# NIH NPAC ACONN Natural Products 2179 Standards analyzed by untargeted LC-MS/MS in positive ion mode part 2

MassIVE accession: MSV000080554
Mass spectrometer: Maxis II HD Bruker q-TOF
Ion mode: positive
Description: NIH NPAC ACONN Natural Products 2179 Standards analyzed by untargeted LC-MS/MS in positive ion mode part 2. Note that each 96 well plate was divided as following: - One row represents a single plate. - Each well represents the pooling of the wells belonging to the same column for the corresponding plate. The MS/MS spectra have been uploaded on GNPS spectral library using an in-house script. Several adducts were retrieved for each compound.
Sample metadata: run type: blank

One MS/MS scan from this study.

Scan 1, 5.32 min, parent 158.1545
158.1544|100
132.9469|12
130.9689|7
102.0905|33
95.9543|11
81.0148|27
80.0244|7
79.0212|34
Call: Tentative composition C9H20NO+. A better scan would help confirm this.
